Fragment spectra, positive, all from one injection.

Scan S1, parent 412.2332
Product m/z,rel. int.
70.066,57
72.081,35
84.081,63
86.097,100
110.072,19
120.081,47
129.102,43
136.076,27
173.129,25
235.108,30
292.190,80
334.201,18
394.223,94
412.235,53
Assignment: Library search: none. Candidate ion formulas, none certain: C22H30N5O3+, score 0.16. Precursor loses H2O to 394.223. Small ions: 173.129 C8H17N2O2+, 129.102 C6H13N2O+, 120.081 C8H10N+, 86.097 C5H12N+, 84.081 C5H10N+, 72.081 C4H10N+, 70.066 C4H8N+. RT 2.5 min.

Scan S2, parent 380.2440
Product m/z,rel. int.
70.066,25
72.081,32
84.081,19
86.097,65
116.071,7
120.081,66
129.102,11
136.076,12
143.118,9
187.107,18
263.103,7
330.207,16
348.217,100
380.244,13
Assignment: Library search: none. Candidate ion formulas, none certain: C21H34NO5+, score 0.37. Small ions: 143.118 C7H15N2O+, 136.076 C8H10NO+, 129.102 C6H13N2O+, 120.081 C8H10N+, 116.071 C5H10NO2+, 86.097 C5H12N+, 84.081 C5H10N+, 72.081 C4H10N+, 70.066 C4H8N+. RT 2.5 min.

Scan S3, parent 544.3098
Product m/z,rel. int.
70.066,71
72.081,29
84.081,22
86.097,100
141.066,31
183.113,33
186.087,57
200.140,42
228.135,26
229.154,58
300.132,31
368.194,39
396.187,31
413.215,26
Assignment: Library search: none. Formula: undetermined. Small ions: 141.066 C6H9N2O2+, 86.097 C5H12N+, 84.081 C5H10N+, 72.081 C4H10N+, 70.066 C4H8N+. RT 2.5 min.

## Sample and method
Source: Homo sapiens
Mass spectrometer: Q Exactive
Material: feces
Clinical group: rheumatoid arthritis
Time: visit T3
Method: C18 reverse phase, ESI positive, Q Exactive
Treatment: anti-inflammatory diet
Extract: methanol-water (1:1)
Study: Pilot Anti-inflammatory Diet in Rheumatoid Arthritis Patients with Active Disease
